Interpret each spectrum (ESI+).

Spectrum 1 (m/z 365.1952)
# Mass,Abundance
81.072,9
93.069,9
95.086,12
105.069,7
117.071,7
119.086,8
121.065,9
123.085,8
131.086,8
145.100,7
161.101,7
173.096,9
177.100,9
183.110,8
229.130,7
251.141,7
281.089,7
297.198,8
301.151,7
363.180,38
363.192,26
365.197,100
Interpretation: Tentative composition C20H29O6+. RT 7.3 min.

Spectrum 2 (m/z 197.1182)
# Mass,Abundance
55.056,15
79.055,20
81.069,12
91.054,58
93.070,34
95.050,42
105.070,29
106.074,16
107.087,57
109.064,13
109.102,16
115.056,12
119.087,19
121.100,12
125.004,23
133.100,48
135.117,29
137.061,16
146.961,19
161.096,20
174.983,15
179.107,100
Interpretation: Precursor loses H2O to 179.107. [M+H]+ of C11H16O3; best candidate, uncertain: Loliolide, CC1(C)CC(O)CC2(C)OC(=O)C=C12. A better scan would help confirm this. RT 7.3 min.
Ranked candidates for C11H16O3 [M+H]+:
- Loliolide, CC1(C)CC(O)CC2(C)OC(=O)C=C12 (0.54)
- 7-ethyl-8-hydroxy-4-oxatricyclo[5.2.1.02,6]decan-3-one, CCC12CC(CC1O)C1C(=O)OCC12 (0.04)
- 11,13-dioxadispiro[4.0.46.35]tridecan-12-one, O=C1OC2(CCCC2)C2(CCCC2)O1 (0.03)
- something else (0.39)

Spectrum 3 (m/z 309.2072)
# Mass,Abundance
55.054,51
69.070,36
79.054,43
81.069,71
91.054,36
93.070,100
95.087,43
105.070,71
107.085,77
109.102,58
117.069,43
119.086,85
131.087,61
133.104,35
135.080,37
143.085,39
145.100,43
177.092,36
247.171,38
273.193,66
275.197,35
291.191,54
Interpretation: Tentative composition C18H29O4+. RT 7.3 min.

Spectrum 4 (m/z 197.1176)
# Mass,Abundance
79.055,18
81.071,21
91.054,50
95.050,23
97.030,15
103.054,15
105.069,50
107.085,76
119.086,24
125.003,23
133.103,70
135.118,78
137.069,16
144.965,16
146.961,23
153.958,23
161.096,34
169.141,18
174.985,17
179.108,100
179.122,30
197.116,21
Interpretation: Precursor loses H2O to 179.108, 2 H2O to 161.096, CH2O2 + H2O to 133.103. [M+H]+ of C11H16O3; best candidate, uncertain: Loliolide, CC1(C)CC(O)CC2(C)OC(=O)C=C12. RT 7.3 min.

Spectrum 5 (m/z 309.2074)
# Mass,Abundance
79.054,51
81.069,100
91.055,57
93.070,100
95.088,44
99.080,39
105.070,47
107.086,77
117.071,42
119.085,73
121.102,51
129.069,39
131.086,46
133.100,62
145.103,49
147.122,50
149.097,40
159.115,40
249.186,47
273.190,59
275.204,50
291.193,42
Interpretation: Precursor loses C2H4O2 to 249.186. Ion formula C18H29O4+; adduct and structure open. A better scan would help confirm this. RT 7.3 min.

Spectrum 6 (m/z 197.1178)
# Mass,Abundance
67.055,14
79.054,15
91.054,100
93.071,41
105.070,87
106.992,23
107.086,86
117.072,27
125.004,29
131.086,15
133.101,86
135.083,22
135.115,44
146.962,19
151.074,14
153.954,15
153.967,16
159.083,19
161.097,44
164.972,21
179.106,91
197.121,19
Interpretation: Precursor loses 2 H2O to 161.097, CH2O2 + H2O to 133.101. Ion formula C11H17O3+; adduct and structure open. A better scan would help confirm this. RT 7.3 min.

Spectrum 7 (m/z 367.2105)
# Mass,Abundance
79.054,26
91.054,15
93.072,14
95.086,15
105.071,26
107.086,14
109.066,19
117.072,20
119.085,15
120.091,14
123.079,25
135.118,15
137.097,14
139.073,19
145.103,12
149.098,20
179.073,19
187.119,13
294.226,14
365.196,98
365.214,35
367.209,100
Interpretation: By mass alone: 119.085 C9H11+, 109.066 C7H9O+, 95.086 C7H11+, 91.054 C7H7+, 79.054 C6H7+. Often a marker: 91.054 (benzyl or tropylium); isomers are possible. RT 7.3 min.

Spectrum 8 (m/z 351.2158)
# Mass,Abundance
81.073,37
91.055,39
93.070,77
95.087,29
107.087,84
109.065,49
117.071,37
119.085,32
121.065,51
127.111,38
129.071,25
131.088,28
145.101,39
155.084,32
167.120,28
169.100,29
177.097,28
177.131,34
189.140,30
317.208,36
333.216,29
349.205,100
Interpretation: By mass alone: 129.071 C10H9+, 119.085 C9H11+, 109.065 C7H9O+, 93.070 C7H9+, 91.055 C7H7+. Often a marker: 91.055 (benzyl or tropylium); isomers are possible. RT 7.3 min.

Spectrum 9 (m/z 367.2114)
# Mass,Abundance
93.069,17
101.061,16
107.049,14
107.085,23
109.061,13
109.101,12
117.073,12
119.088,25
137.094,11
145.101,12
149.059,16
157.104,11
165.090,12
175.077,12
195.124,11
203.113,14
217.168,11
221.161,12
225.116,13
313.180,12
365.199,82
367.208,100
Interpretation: Precursor loses 3 H2O to 313.180. By mass alone: 145.101 C11H13+, 109.101 C8H13+, 107.085 C8H11+, 107.049 C7H7O+, 93.069 C7H9+. RT 7.3 min.

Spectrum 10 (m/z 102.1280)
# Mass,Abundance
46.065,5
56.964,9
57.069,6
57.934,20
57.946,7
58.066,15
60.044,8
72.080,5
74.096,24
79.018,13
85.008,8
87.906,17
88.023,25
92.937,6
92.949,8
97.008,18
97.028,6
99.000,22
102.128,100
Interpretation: Precursor loses C2H4 to 74.096, C4H8 to 46.065. Likely formula C6H15N ([M+H]+, ion C6H16N+). RT 7.4 min.

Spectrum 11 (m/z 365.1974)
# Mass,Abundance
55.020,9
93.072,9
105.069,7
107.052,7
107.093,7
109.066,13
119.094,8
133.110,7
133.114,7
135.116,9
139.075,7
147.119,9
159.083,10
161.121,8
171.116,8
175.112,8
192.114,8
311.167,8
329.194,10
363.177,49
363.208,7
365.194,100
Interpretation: Precursor loses 3 H2O to 311.167. Tentative composition C20H29O6+. A better scan would help confirm this. RT 7.4 min.

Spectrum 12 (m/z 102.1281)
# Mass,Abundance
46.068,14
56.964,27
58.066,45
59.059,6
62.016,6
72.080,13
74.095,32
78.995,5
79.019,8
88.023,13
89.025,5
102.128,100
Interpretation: [M+H]+ of C6H15N; best candidate, uncertain: Triethylamine, CCN(CC)CC. RT 7.4 min.

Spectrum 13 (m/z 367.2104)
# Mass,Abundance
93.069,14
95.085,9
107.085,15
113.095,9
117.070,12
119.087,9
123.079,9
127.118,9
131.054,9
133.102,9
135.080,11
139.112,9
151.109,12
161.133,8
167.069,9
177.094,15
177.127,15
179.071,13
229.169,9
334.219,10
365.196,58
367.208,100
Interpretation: Tentative composition C20H31O6+. A better scan would help confirm this. RT 7.4 min.

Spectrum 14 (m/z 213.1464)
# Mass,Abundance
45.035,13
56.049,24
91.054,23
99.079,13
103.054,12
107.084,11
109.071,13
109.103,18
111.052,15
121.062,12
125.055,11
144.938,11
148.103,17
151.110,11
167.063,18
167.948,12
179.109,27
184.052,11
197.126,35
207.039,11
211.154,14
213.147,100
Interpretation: Tentative composition C10H22NaO3+. Another ion of the same compound would help confirm this. RT 7.4 min.

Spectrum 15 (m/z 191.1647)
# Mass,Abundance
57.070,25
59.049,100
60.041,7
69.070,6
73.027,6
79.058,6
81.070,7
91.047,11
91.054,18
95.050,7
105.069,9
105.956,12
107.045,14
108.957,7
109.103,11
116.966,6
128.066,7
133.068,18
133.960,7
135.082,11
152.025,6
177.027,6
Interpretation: Likely formula C10H22O3 ([M+H]+, ion C10H23O3+). RT 7.4 min.

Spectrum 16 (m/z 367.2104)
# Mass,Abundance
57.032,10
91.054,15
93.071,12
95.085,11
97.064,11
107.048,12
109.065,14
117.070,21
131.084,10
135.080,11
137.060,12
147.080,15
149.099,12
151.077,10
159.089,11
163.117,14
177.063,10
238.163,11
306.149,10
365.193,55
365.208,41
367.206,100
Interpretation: By mass alone: 135.080 C9H11O+, 117.070 C9H9+, 109.065 C7H9O+, 91.054 C7H7+. Often a marker: 91.054 (benzyl or tropylium); isomers are possible. RT 7.4 min.

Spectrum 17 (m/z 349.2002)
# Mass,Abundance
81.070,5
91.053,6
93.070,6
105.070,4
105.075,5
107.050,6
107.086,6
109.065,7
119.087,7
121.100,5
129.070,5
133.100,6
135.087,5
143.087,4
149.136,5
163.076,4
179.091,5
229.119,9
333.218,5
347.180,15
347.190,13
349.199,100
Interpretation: By mass alone: 129.070 C10H9+, 109.065 C7H9O+, 107.086 C8H11+, 93.070 C7H9+, 81.070 C6H9+. RT 7.4 min.

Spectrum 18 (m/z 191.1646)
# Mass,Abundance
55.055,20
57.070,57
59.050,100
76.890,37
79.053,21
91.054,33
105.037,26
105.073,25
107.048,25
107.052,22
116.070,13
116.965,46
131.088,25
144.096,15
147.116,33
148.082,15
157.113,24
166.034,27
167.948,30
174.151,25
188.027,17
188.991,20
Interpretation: Tentative composition C10H23O3+. A better scan would help confirm this. Much of the strong signal is not assigned to this ion. RT 7.4 min.

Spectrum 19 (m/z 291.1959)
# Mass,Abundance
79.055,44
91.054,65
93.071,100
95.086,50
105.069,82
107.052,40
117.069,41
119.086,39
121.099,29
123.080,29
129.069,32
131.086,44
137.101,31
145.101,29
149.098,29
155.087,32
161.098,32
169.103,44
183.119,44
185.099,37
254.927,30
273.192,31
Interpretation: Ion formula C18H27O3+; adduct and structure open. RT 7.4 min.

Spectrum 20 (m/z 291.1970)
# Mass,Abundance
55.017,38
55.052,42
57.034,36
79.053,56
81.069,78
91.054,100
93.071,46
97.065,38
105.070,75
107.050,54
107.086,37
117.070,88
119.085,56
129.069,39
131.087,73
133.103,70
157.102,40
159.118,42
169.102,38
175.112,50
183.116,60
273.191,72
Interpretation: Ion formula C18H27O3+; adduct and structure open. A better scan would help confirm this. RT 7.5 min.

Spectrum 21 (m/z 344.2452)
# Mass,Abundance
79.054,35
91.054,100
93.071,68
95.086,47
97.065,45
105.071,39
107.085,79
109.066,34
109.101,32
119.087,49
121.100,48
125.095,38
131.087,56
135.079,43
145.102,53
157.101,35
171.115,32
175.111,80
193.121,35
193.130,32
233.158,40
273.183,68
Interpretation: By mass alone: 107.085 C8H11+, 105.071 C8H9+, 97.065 C6H9O+, 95.086 C7H11+, 91.054 C7H7+. Often a marker: 91.054 (benzyl or tropylium); isomers are possible. RT 7.5 min.

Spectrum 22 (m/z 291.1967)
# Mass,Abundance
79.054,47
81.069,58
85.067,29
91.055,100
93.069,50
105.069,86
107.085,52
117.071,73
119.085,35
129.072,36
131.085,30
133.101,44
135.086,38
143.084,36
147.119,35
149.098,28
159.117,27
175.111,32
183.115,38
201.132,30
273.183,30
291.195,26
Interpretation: Ion formula C18H27O3+; adduct and structure open. A better scan would help confirm this. RT 7.5 min.
Ranked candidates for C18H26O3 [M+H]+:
- Inocoterone acetate, CCC1=C2CCC3(C)C(OC(C)=O)CCC3C2CCC1=O (0.09)
- CC12CCC3C4CCC(=O)C(=O)C4CCC3C1CCC2O (0.03)
- something else (0.88)

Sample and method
Organism: Dictyotales
Instrument: UHPLC-ESI-MS qTof
Preparation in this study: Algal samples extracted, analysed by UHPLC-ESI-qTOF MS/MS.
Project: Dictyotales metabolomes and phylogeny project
